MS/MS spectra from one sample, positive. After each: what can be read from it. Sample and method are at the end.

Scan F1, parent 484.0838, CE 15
# Vs over 70%
484.0829 [precursor]
# W up to 10%
374.0638 [C15H17ClNO8+] 176.0707 [C10H10NO2+] 308.0499 [C18H12O3S+•] 356.0540 [C15H15ClNO7+] 291.1229 [C16H19O5+]
Call: [M+H]+ of C21H22ClNO8S; a weak lead is O=C(O)C1OC(OC(=O)C(c2ccccc2Cl)N2CCc3sccc3C2)C(O)C(O)C1O or something close to it. A better scan would help confirm this.
Structure candidates for C21H22ClNO8S [M+H]+, most likely first: O=C(O)C1OC(OC(=O)C(c2ccccc2Cl)N2CCc3sccc3C2)C(O)C(O)C1O (69%) | not listed (31%)

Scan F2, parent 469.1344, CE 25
# Vs over 70%
293.1021 [C15H17O6+]
# S 30 to 70%
169.0497 [C8H9O4+]
# M 10 to 30%
293.0427
# W up to 10%
293.1356 293.1721 85.0284 311.1171
Call: Ion C21H25O12+, likely [M+H]+ of C21H24O12; structure open.

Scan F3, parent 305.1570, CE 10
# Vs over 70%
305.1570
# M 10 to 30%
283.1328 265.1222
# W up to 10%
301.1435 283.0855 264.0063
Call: Ion formula probably C12H26NaO7+. Another ion of the same compound would help confirm this.

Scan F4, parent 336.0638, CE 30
# Vs over 70%
286.0269 [C15H9ClNO3+]
# M 10 to 30%
258.0320 [C14H9ClNO2+]
# W up to 10%
318.0531 [C16H13ClNO4+] 336.0642 [precursor] 295.1218 85.0285 147.1167 313.1329 149.0234
Call: [M+H]+ of C16H14ClNO5; a weak lead is COC(=O)c1c(C)nc(CO)c(C(=O)O)c1-c1ccccc1Cl or something close to it.
Structure candidates for C16H14ClNO5 [M+H]+, most likely first: COC(=O)c1c(C)nc(CO)c(C(=O)O)c1-c1ccccc1Cl (41%) | not listed (59%)

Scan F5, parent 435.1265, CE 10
# Vs over 70%
435.1263 [precursor]
# M 10 to 30%
417.1158 [C19H22NaO9+] 259.0942 [C13H16NaO4+]
# W up to 10%
317.1957 259.1444 163.1332 [C8H19O3+]
Call: Ion formula probably C19H24NaO10+.

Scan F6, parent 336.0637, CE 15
# Vs over 70%
336.0636 [precursor]
# S 30 to 70%
286.0269 [C15H9ClNO3+]
# M 10 to 30%
318.0530 [C16H13ClNO4+]
# W up to 10%
318.1368 313.1322 295.1218 161.0598 203.0707 308.0466 300.1265 178.2259 149.0235 295.0626
Call: Ion C16H15ClNO5+, likely [M+H]+ of C16H14ClNO5; structure open.
Structure candidates for C16H14ClNO5 [M+H]+, most likely first: COC(=O)c1c(C)nc(CO)c(C(=O)O)c1-c1ccccc1Cl (41%) | not listed (59%)

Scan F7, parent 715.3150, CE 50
# Vs over 70%
193.1194 [C10H18NaO2+]
# M 10 to 30%
265.1281 [C11H21O7+] 211.1175 [C8H19O6+] 253.1279 [C10H21O7+] 199.0209 [C6H8NaO6+] 369.1519 [C16H26NaO8+] 135.1164 [C10H15+] 281.1232 [C11H21O8+] 107.0849 [C8H11+] 229.1279 93.0693 [C7H9+]
# W up to 10%
155.0184 [C3H7O7+] 131.0184 309.1182 [C12H21O9+] 247.1176 [C11H19O6+] 162.9996 [C6H4NaO4+] 181.0102 [C6H6NaO5+] 289.1283 [C13H21O7+] 217.0314 [C6H10NaO7+] 293.1230 [C12H21O8+] 235.1177 [C10H19O6+] 263.1125 [C11H19O7+]
Call: Ion formula probably C32H52NaO16+. Another ion of the same compound would help confirm this.

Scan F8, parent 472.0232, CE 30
# Vs over 70%
392.0657 [C16H14F3N3NaO2S+]
# S 30 to 70%
188.0018
# M 10 to 30%
295.1879
# W up to 10%
178.2267 296.1917 186.9942 296.1265 295.1521 155.8172 61.9470 86.0966 185.9410 278.1787 455.7480 169.0762 276.7749 75.9188
Call: Ion C16H14F3N3NaO5S2+, likely [M+Na]+ of C16H14F3N3O5S2; structure open. A better scan would help confirm this.
Structure candidates for C16H14F3N3O5S2 [M+Na]+, most likely first: Cc1c(OCC(F)(F)F)ccnc1CSc1nc2c(OS(=O)(=O)O)cccc2[nH]1 (35%) | Cc1c(OCC(F)(F)F)ccnc1CSc1nc2ccc(OS(=O)(=O)O)cc2[nH]1 (12%) | not listed (53%)

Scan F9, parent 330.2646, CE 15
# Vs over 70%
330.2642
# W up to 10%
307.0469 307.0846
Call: Composition C18H36NO4+; not identified further. A better scan would help confirm this.

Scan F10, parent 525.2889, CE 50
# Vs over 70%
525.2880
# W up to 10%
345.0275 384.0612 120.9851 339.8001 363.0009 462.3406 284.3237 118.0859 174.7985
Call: Ion formula probably C22H46NaO12+. Another ion of the same compound would help confirm this.

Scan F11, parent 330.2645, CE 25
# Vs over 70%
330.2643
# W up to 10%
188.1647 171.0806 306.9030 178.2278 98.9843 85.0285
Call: Ion formula probably C18H36NO4+.

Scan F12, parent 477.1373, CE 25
# Vs over 70%
301.1047 [C15H18NaO5+]
# W up to 10%
477.1365 [precursor] 319.0491 89.0596 301.0385 133.0856
Call: Ion C21H26NaO11+, likely [M+Na]+ of C21H26O11; structure open.

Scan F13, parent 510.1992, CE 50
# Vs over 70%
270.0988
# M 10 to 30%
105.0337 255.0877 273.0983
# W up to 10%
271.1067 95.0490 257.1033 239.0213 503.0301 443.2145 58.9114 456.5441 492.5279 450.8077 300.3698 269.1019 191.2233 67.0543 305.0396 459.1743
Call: Small ions: 95.0490 C6H7O+.

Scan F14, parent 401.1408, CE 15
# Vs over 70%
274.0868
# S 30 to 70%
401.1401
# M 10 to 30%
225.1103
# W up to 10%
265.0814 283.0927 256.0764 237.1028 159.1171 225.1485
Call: Ion formula probably C16H26NaO10+. A better scan would help confirm this.

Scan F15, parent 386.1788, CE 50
# Vs over 70%
57.0700 [C4H9+] 180.1360 [C9H19NNaO+]
# M 10 to 30%
56.9649 210.0882 [C11H14O4+•] 228.0991 [C11H16O5+•] 144.9808 93.0700 [C7H9+] 107.0857 [C8H11+] 162.9914 209.0848 [C14H11NO+•] 199.0212 [C6H8NaO6+] 217.0320 [C6H10NaO7+] 227.0953 135.1170 [C10H15+] 159.0327 [C9H5NO2+•] 196.1121 [C14H14N+] 141.0221
# W up to 10%
128.9858 210.1469 [C10H21NNaO2+] 105.0699 [C8H9+] 84.9597 116.9860
Call: Ion C16H29NNaO8+, likely [M+Na]+ of C16H29NO8; structure open. A better scan would help confirm this.

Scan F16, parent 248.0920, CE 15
# Vs over 70%
248.0920 [precursor]
# M 10 to 30%
162.0552 [C9H8NO2+]
# W up to 10%
224.9711 230.0815 [C13H12NO3+] 225.0801 230.1387 145.1014 224.9273 224.8977
Call: Ion formula probably C13H14NO4+.
Structure candidates for C13H13NO4 [M+H]+, most likely first: 4-[(2-oxo-1H-quinolin-7-yl)oxy]butanoic acid, O=C(O)CCCOc1ccc2ccc(=O)[nH]c2c1 (16%) | not listed (84%)

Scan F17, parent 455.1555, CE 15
# Vs over 70%
151.0756 [C9H11O2+]
# M 10 to 30%
279.1230 [C15H19O5+]
# W up to 10%
279.1572 455.1551 [precursor] 262.1160 279.0871 321.0642
Call: Ion C21H27O11+, likely [M+H]+ of C21H26O11; structure open. Another ion of the same compound would help confirm this.

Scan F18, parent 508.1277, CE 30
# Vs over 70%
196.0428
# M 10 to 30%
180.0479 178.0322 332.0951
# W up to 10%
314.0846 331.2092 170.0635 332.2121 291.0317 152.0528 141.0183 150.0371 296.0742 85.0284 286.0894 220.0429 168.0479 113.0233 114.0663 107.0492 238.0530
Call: Tentative formulas, best first: C23H26NO10S+, score 0.46. Neutral losses: C6H8O6 to 332.0951.

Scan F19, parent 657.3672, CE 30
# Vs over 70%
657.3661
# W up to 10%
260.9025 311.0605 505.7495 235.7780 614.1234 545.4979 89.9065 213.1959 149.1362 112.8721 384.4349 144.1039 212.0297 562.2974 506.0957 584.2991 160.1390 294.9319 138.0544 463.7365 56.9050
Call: Composition C28H58NaO15+; not identified further. Another ion of the same compound would help confirm this.

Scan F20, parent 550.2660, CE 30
# Vs over 70%
550.2649 [precursor]
# S 30 to 70%
374.2323 [C22H32NO4+]
# W up to 10%
107.9194 242.9446 479.0372 319.3098 246.0124 113.0133 193.1217 [C12H17O2+] 82.9105 189.1427 143.9638 373.8073 220.1109 170.0884
Call: Ion C28H40NO10+, likely [M+H]+ of C28H39NO10; structure open. A better scan would help confirm this.

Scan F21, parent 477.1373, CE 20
# Vs over 70%
301.1049 [C15H18NaO5+]
# S 30 to 70%
477.1368 [precursor]
# W up to 10%
319.0492 301.0386 133.0861 89.0598
Call: Ion C21H26NaO11+, likely [M+Na]+ of C21H26O11; structure open.

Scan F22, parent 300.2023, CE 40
# Vs over 70%
89.0600 [C4H9O2+]
# M 10 to 30%
194.0969 133.0863 [C6H13O3+] 95.0858 [C7H11+]
# W up to 10%
156.0891 96.0890 159.1170 208.1202 117.0699 [C9H9+] 184.1203 155.0858 213.0366 118.0734 137.0600 132.9585 131.0855 198.1358 62.0601 142.0735 119.0857 145.1015 91.0543
Call: Tentatively Hexaethylene glycol, OCCOCCOCCOCCOCCOCCO (C12H26O7, [M+NH4]+). A better scan would help confirm this.
Structure candidates for C12H26O7 [M+NH4]+, most likely first: Hexaethylene glycol, OCCOCCOCCOCCOCCOCCO (52%) | not listed (48%)

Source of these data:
Study organism: Homo sapiens
Dataset: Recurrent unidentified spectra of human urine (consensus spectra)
